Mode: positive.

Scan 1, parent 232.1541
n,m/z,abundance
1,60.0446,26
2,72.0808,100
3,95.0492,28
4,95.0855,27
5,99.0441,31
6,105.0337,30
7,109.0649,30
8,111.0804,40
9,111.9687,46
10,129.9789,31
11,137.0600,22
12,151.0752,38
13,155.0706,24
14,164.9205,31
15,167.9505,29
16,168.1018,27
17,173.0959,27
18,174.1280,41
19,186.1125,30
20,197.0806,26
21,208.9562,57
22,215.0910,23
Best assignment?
Composition C11H22NO4+; not identified further. This scan alone may not settle the call. (p = 0.97). Retention 57 s.
Assigned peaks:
186.1125 C9H16NO3+ loss of C2H6O
168.1018 C9H14NO2+ loss of C2H8O2
155.0706 C8H11O3+ loss of C3H11NO
151.0752 C9H11O2+ loss of C2H11NO2
137.0600 C8H9O2+ loss of C3H13NO2
111.0804 C7H11O+
109.0649 C7H9O+
105.0337 C7H5O+
99.0441 C5H7O2+
95.0855 C7H11+
95.0492 C6H7O+

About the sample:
Source given for the study: built environment
Acquired on: Q Exactive
Preparation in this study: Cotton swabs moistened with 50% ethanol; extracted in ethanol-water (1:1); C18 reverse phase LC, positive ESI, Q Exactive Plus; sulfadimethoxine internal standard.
Method: C18 positive ESI Q Exactive Plus
Setting: research building
Surface location: elevator_DoorClose
Material: plastic surface swab
Extract: 50% ethanol
Data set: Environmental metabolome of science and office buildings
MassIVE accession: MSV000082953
